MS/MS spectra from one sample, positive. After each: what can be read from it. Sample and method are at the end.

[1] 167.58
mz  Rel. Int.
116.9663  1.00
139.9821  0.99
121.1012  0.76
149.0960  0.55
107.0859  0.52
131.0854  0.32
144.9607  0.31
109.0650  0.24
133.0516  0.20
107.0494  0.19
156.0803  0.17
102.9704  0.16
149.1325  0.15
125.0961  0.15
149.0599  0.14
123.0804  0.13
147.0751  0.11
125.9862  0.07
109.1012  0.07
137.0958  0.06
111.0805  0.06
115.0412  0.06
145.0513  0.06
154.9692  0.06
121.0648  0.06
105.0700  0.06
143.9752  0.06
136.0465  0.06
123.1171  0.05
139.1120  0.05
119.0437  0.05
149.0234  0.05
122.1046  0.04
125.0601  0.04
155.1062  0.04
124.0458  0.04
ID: Not annotated. Eluted at 3.3 min.

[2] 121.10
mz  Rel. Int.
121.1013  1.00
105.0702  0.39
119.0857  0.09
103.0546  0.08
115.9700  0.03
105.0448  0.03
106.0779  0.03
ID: Low-mass fragments fit 119.0857 C9H11+, 105.0702 C8H9+. Eluted at 3.3 min.

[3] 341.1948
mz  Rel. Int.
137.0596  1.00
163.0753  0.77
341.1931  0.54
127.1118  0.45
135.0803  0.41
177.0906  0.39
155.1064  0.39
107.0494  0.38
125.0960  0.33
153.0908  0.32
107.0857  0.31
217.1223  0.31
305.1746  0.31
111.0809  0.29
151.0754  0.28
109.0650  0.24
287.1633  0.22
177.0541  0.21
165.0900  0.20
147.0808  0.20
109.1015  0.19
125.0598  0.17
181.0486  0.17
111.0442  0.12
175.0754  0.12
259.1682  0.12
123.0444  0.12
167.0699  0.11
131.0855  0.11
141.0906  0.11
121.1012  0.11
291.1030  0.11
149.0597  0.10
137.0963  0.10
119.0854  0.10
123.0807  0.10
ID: Low-mass fragments fit 137.0963 C9H13O+, 131.0855 C10H11+, 127.1118 C8H15O+, 125.0960 C8H13O+, 125.0598 C7H9O2+, 123.0807 C8H11O+, 123.0444 C7H7O2+, 121.1012 C9H13+, 119.0854 C9H11+, 111.0809 C7H11O+, 111.0442 C6H7O2+, 109.1015 C8H13+, 109.0650 C7H9O+, 107.0857 C8H11+, 107.0494 C7H7O+. Eluted at 3.3 min.

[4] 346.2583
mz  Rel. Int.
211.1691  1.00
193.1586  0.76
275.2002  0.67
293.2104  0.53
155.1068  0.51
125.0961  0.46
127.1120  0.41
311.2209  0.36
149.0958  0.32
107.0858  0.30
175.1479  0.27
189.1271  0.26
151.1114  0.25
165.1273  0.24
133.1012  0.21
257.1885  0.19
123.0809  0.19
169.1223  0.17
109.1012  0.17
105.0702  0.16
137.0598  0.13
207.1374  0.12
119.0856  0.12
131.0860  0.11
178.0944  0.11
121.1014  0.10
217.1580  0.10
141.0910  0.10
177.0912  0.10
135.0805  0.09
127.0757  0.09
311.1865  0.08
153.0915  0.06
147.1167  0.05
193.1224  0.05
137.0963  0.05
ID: Low-mass fragments fit 169.1223 C10H17O2+, 155.1068 C9H15O2+, 141.0910 C8H13O2+, 137.0963 C9H13O+, 135.0805 C9H11O+, 133.1012 C10H13+, 131.0860 C10H11+, 127.1120 C8H15O+, 127.0757 C7H11O2+, 125.0961 C8H13O+, 123.0809 C8H11O+, 121.1014 C9H13+, 119.0856 C9H11+, 109.1012 C8H13+, 107.0858 C8H11+, 105.0702 C8H9+. Eluted at 3.3 min.

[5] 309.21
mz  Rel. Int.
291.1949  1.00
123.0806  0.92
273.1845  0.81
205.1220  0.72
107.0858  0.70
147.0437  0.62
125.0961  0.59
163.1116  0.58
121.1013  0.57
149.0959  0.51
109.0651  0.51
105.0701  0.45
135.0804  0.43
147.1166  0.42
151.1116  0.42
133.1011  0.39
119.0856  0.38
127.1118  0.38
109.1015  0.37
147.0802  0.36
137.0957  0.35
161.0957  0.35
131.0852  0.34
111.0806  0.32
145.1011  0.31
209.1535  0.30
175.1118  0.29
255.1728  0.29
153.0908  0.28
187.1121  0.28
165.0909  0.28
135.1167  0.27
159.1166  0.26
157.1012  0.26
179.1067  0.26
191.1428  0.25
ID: Low-mass fragments fit 159.1166 C12H15+, 147.1166 C11H15+, 145.1011 C11H13+, 135.1167 C10H15+, 133.1011 C10H13+, 131.0852 C10H11+, 121.1013 C9H13+, 119.0856 C9H11+, 109.1015 C8H13+, 109.0651 C7H9O+, 107.0858 C8H11+, 105.0701 C8H9+. Eluted at 3.3 min.

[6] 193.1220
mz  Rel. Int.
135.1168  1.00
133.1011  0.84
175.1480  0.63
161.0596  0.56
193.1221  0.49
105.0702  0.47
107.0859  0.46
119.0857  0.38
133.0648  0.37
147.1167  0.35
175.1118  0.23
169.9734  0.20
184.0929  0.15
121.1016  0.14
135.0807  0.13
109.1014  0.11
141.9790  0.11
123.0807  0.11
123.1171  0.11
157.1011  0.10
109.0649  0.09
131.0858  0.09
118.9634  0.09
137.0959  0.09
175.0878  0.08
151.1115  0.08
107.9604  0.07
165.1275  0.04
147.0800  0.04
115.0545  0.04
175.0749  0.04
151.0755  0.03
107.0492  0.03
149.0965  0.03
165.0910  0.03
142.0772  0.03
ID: Low-mass fragments fit 147.1167 C11H15+, 135.1168 C10H15+, 135.0807 C9H11O+, 133.1011 C10H13+, 131.0858 C10H11+, 123.1171 C9H15+, 123.0807 C8H11O+, 121.1016 C9H13+, 119.0857 C9H11+, 109.1014 C8H13+, 109.0649 C7H9O+, 107.0859 C8H11+, 105.0702 C8H9+. Eluted at 3.3 min.

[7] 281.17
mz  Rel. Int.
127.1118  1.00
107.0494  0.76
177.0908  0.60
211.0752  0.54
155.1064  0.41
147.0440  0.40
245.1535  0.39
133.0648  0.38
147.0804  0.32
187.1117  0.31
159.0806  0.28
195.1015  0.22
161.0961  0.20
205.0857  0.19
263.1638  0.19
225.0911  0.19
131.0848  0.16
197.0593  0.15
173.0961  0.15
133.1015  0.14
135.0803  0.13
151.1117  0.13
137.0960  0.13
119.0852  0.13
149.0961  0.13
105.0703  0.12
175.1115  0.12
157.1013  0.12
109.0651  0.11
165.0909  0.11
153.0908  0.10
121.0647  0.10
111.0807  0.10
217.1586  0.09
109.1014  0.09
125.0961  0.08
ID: Low-mass fragments fit 151.1117 C10H15O+, 149.0961 C10H13O+, 137.0960 C9H13O+, 135.0803 C9H11O+, 133.1015 C10H13+, 127.1118 C8H15O+, 125.0961 C8H13O+, 121.0647 C8H9O+, 111.0807 C7H11O+, 109.1014 C8H13+, 109.0651 C7H9O+, 107.0494 C7H7O+, 105.0703 C8H9+. Eluted at 3.4 min.

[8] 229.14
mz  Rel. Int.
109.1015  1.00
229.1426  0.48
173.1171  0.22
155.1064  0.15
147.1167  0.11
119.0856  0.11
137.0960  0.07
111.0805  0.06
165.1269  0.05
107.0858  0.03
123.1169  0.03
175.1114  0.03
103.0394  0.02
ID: Unassigned. Eluted at 3.4 min.

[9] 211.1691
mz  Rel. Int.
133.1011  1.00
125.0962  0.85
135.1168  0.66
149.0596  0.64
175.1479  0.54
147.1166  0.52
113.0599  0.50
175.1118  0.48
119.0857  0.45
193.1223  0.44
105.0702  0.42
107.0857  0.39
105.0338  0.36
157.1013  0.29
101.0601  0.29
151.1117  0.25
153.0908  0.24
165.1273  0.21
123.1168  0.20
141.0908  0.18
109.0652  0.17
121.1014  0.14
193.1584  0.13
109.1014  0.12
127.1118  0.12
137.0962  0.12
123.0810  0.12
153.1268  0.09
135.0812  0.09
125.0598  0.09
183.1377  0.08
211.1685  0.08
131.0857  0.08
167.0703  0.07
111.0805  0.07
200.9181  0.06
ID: Low-mass fragments fit 151.1117 C10H15O+, 137.0962 C9H13O+, 135.1168 C10H15+, 127.1118 C8H15O+, 125.0962 C8H13O+, 125.0598 C7H9O2+, 123.1168 C9H15+, 123.0810 C8H11O+, 121.1014 C9H13+, 113.0599 C6H9O2+, 111.0805 C7H11O+, 109.1014 C8H13+, 109.0652 C7H9O+, 107.0857 C8H11+, 101.0601 C5H9O2+. Eluted at 3.4 min.

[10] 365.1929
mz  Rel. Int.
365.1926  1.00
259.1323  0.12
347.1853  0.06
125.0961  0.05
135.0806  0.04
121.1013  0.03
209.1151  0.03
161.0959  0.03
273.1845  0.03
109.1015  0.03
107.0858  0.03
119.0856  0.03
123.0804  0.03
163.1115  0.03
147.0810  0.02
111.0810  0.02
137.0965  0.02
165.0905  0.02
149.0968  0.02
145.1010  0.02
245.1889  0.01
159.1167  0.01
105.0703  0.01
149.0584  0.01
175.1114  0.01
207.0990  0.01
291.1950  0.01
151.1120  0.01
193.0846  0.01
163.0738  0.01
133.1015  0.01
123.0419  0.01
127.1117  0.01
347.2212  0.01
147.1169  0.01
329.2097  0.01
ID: Low-mass fragments fit 159.1167 C12H15+, 151.1120 C10H15O+, 149.0968 C10H13O+, 147.1169 C11H15+, 145.1010 C11H13+, 137.0965 C9H13O+, 135.0806 C9H11O+, 133.1015 C10H13+, 127.1117 C8H15O+, 125.0961 C8H13O+, 123.0804 C8H11O+, 121.1013 C9H13+, 119.0856 C9H11+, 111.0810 C7H11O+, 109.1015 C8H13+, 107.0858 C8H11+, 105.0703 C8H9+. Eluted at 3.4 min.

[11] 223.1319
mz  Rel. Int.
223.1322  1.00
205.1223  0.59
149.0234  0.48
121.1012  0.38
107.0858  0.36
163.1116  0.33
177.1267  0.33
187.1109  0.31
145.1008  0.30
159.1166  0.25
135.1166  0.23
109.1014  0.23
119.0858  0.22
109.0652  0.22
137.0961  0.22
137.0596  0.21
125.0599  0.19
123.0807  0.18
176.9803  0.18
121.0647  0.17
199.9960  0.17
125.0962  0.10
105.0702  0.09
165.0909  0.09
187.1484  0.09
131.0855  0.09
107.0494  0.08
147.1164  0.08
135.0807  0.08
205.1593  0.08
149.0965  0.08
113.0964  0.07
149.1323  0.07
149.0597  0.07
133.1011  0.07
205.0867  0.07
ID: Low-mass fragments fit 159.1166 C12H15+, 149.1323 C11H17+, 149.0965 C10H13O+, 147.1164 C11H15+, 145.1008 C11H13+, 137.0961 C9H13O+, 135.1166 C10H15+, 135.0807 C9H11O+, 133.1011 C10H13+, 131.0855 C10H11+, 125.0962 C8H13O+, 125.0599 C7H9O2+, 123.0807 C8H11O+, 121.1012 C9H13+, 121.0647 C8H9O+, 119.0858 C9H11+, 113.0964 C7H13O+, 109.1014 C8H13+, 109.0652 C7H9O+, 107.0858 C8H11+, 107.0494 C7H7O+, 105.0702 C8H9+. Eluted at 3.4 min.

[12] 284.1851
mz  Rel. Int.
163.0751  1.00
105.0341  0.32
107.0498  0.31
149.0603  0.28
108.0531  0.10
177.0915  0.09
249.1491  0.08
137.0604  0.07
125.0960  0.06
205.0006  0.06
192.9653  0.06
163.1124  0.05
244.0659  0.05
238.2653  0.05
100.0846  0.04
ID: Low-mass fragments fit 163.1124 C11H15O+, 137.0604 C8H9O2+, 125.0960 C8H13O+, 107.0498 C7H7O+. Eluted at 3.4 min.

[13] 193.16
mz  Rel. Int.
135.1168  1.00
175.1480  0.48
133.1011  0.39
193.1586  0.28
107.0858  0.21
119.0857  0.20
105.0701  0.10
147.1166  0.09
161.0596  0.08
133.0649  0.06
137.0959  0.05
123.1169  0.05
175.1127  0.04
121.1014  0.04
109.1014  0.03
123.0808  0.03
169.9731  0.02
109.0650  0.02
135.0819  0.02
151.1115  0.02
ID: Low-mass fragments fit 147.1166 C11H15+, 135.1168 C10H15+, 133.1011 C10H13+, 123.1169 C9H15+, 119.0857 C9H11+, 107.0858 C8H11+, 105.0701 C8H9+. Eluted at 3.4 min.

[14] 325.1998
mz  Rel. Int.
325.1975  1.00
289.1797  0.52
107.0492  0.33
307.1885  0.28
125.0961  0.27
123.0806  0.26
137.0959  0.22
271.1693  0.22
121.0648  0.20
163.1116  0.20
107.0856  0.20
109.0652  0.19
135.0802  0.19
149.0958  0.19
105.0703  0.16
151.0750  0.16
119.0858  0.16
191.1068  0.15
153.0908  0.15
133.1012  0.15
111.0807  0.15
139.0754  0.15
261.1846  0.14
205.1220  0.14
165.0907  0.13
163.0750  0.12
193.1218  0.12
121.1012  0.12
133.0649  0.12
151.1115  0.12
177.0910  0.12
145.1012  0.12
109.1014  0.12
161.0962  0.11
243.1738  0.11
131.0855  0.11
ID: Low-mass fragments fit 145.1012 C11H13+, 133.1012 C10H13+, 131.0855 C10H11+, 125.0961 C8H13O+, 123.0806 C8H11O+, 121.1012 C9H13+, 121.0648 C8H9O+, 119.0858 C9H11+, 111.0807 C7H11O+, 109.1014 C8H13+, 109.0652 C7H9O+, 107.0856 C8H11+, 107.0492 C7H7O+, 105.0703 C8H9+. Eluted at 3.4 min.

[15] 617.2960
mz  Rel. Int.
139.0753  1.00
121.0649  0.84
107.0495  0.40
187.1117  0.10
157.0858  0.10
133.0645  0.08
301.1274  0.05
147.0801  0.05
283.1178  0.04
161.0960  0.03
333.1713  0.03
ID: Low-mass fragments fit 121.0649 C8H9O+, 107.0495 C7H7O+. Eluted at 3.4 min.

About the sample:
The study covers: Homo sapiens, Felis catus
MS platform: qExactive
Study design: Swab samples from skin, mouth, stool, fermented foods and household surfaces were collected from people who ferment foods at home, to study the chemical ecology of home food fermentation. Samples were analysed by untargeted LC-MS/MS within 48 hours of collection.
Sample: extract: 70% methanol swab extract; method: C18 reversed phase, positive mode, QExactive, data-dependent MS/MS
Data set: Fermentation Festival Samples GNPS
Accession: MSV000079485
